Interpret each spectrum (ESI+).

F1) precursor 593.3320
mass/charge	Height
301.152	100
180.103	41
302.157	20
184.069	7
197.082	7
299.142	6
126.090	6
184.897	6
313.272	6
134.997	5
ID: Ion formula probably C33H45N4O6+. Likely class: Tetrapyrroles and derivatives. This scan alone may not settle the call. Estimated probability 0.81. RT 7.1 min.
Chance of each structure for C33H44N4O6 [M+H]+: 0.09 Urobilinogen, CCC1=C(C)C(Cc2[nH]c(Cc3[nH]c(CC4NC(=O)C(C)=C4CC)c(C)c3CCC(=O)O)c(CCC(=O)O)c2C)NC1=O | 0.03 CCC1=C(C)C(Cc2[nH]c(Cc3[nH]c(C=C4NC(=O)C(C)C4CC)c(C)c3CCC(O)O)c(CCC(=O)O)c2C)=NC1=O | 0.03 C=CC1=C(C)C(Cc2[nH]c(Cc3[nH]c(C=C4NC(=O)C(C)C4CC)c(C)c3CCC(O)O)c(CCC(=O)O)c2C)NC1=O | 0.03 CCC1=C(C)C(Cc2[nH]c(Cc3[nH]c(C=C4NC(O)C(C)C4CC)c(C)c3CCC(=O)O)c(CCC(=O)O)c2C)=NC1=O | 0.03 C=CC1=C(C)C(Cc2[nH]c(Cc3[nH]c(CC4NC(=O)C(C)C4CC)c(C)c3CCC(=O)O)c(CCC(=O)O)c2C)NC1=O | 0.79 other
Peaks: 180.103 C10H14NO2+ | 299.142 C22H19O+ | 301.152 C12H21N4O5+

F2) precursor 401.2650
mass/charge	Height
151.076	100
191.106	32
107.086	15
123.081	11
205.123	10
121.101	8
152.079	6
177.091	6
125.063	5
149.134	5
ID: Ion formula probably C25H37O4+. Estimated probability 0.62. RT 7.3 min.
Chance of each structure for C25H36O4 [M+H]+: 0.54 11'-carboxy-gamma-tocotrienol, CC(=CCCC1(C)CCc2cc(O)c(C)c(C)c2O1)CCC=C(C)CCC(=O)O | 0.46 other
Peaks: 107.086 C8H11+ | 121.101 C9H13+ | 123.081 C8H11O+ | 151.076 C9H11O2+ | 177.091 C11H13O2+ | 191.106 C12H15O2+ | 205.123 C13H17O2+ loss of C12H20O2

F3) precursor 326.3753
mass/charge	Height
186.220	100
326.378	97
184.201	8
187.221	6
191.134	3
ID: Ion formula probably C22H48N+. This scan alone may not settle the call. Much of the strong signal is not assigned to this ion. RT 7.8 min.

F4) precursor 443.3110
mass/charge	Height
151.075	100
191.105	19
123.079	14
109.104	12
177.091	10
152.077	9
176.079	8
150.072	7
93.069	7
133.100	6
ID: Ion C28H43O4+, likely [M+H]+ of C28H42O4; structure open. This scan alone may not settle the call. Estimated probability 0.72. RT 8.1 min.
Chance of each structure for C28H42O4 [M+H]+: 0.17 CC(=CCCC1(C)CCc2c(C)c(O)cc(C)c2O1)CCC=C(C)CCCC(C)C(=O)O | 0.08 COc1cc(C)c(O)c(CC=C(C)CC(O)C=C(C)CCCC(C)C(=O)CC=C(C)C)c1 | 0.06 CC(C)=CC(O)C(O)C(C)=CCCC(C)=CCCC1(C)CCc2cc(O)c(C)c(C)c2O1 | 0.69 other
Peaks: 93.069 C7H9+ | 133.100 C10H13+ | 151.075 C9H11O2+ | 177.091 C11H13O2+

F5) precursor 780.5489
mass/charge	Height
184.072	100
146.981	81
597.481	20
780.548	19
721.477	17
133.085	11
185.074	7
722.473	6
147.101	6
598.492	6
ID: Ion formula probably C42H80NNaO8P+. Likely class: Glycerophospholipids. Estimated probability 0.62. RT 8.4 min.
Peaks: 146.981 C2H5NaO4P+ | 147.101 C7H15O3+ | 721.477 C39H71NaO8P+ loss of C3H9N | 722.473 C38H70NNaO8P+ loss of C4H10 | 780.548 C42H80NNaO8P+ precursor

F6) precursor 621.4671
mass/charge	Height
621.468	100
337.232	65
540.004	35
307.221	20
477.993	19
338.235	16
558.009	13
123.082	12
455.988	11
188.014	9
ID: Ion formula probably C35H66NaO7+. RT 8.5 min.

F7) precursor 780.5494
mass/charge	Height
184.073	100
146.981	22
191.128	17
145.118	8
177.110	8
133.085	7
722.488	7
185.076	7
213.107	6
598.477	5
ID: Likely the lipid PC 36:5 (C44H78NO8P, [M+H]+). Estimated probability 0.86. RT 8.6 min.
Peaks: 184.073 C5H15NO4P+ | 191.128 C9H19O4+

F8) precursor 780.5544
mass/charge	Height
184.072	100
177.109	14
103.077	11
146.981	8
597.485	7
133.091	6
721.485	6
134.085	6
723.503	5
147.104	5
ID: Ion formula probably C44H79NO8P+. This scan alone may not settle the call. RT 9.1 min.

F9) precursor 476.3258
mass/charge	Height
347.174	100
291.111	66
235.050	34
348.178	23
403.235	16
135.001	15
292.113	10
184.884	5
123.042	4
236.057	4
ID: The ion is C28H47NO3P+. This scan alone may not settle the call. RT 9.7 min.

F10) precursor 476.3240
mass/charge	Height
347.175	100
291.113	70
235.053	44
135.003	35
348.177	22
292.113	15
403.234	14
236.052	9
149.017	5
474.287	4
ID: Tentatively bis(2,4-ditert-butylphenyl) hydrogen phosphite, CC(C)(C)c1ccc(OP(O)Oc2ccc(C(C)(C)C)cc2C(C)(C)C)c(C(C)(C)C)c1 (C28H43O3P, [M+NH4]+). Likely class: Benzene and substituted derivatives. Estimated probability 0.55. RT 9.7 min.
Chance of each structure for C28H43O3P [M+NH4]+: 0.55 bis(2,4-ditert-butylphenyl) hydrogen phosphite, CC(C)(C)c1ccc(OP(O)Oc2ccc(C(C)(C)C)cc2C(C)(C)C)c(C(C)(C)C)c1 | 0.45 other
Peaks: 291.113 C16H20O3P+ loss of C12H27N | 347.175 C20H28O3P+ loss of C8H19N

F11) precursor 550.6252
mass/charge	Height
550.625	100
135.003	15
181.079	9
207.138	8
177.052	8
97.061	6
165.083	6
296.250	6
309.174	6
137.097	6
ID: Ion formula probably C38H80N+. This scan alone may not settle the call. RT 10.1 min.

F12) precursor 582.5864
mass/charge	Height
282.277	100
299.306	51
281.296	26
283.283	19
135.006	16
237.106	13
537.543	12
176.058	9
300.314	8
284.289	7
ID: Ion formula probably C36H76N3O2+. This scan alone may not settle the call. RT 10.2 min.

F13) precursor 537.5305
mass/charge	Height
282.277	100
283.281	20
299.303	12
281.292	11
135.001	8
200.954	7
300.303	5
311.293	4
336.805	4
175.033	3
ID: The ion is C34H69N2O2+. This scan alone may not settle the call. RT 10.2 min.

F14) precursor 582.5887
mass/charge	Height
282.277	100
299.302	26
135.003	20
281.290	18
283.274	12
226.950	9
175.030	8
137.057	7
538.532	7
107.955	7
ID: Ion formula probably C36H76N3O2+. This scan alone may not settle the call. RT 10.4 min.

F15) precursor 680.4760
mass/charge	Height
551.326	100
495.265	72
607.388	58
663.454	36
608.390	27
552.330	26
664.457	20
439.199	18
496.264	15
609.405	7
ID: Ion formula probably C42H67NO4P+. Likely class: Organic phosphoric acids and derivatives. Estimated probability 0.86. RT 12.1 min.
Peaks: 495.265 C30H40O4P+ loss of C12H27N | 496.264 C29H39NO4P+ loss of C13H28 | 551.326 C34H48O4P+ loss of C8H19N | 607.388 C38H56O4P+ loss of C4H11N | 609.405 C38H58O4P+ loss of C4H9N | 663.454 C42H64O4P+ loss of NH3

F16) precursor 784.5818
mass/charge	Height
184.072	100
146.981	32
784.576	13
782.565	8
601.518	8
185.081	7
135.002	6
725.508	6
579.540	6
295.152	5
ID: Ion C44H83NO8P+, likely [M+H]+ of C44H82NO8P; structure open. Likely class: Glycerophospholipids. Estimated probability 0.84. RT 13.2 min.
Peaks: 184.072 C5H15NO4P+ | 185.081 C9H13O4+ | 295.152 C16H23O5+ | 601.518 C39H69O4+ loss of C5H14NO4P | 725.508 C41H74O8P+ loss of C3H9N

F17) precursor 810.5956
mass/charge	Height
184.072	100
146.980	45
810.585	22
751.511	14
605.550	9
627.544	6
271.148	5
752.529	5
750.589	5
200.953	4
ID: Ion formula probably C46H85NO8P+. Likely class: Glycerophospholipids. Estimated probability 0.86. RT 13.2 min.
Peaks: 605.550 C39H73O4+ | 752.529 C42H75NO8P+ loss of C4H10

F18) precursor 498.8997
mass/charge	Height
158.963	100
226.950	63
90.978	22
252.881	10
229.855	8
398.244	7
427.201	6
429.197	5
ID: Reads as inorganic or metal-containing ion. Estimated probability 0.80. RT 13.2 min.

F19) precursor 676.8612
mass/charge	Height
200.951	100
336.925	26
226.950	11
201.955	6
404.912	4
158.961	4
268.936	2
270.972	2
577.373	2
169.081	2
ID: Reads as inorganic or metal-containing ion. Estimated probability 0.80. RT 13.2 min.

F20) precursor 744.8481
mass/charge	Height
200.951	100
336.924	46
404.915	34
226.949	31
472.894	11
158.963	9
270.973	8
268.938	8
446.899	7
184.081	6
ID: Probably not a sample metabolite as such: salt cluster ion, C8H13O22PNa11+. Estimated probability 0.62. RT 13.2 min.

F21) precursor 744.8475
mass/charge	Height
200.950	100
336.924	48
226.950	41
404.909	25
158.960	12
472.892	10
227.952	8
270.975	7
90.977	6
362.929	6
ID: Probably not a sample metabolite as such: salt cluster ion, C8H13O22PNa11+. Estimated probability 0.62. RT 13.3 min.

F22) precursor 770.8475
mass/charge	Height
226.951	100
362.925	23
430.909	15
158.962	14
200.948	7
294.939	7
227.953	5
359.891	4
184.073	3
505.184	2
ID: Probably not a sample metabolite as such: salt cluster ion, C11H7O18F6Na10+. This scan alone may not settle the call. Estimated probability 0.88. RT 13.3 min.

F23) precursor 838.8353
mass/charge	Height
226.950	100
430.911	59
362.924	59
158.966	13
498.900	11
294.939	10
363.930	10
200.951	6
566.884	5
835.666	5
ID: Probably not a sample metabolite as such: salt cluster ion, C12H8O20F6Na11+. Estimated probability 0.89. RT 13.3 min.

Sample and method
Organism: Mus musculus
Acquired on: maXis 4G
Study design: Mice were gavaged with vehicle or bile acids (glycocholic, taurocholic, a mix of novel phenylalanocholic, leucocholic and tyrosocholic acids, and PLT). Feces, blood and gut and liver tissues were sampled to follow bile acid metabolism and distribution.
Material: feces
Extract: methanol-water (7:3)
Treatment: vehicle
Dataset: Bile acids gavage experiment
MassIVE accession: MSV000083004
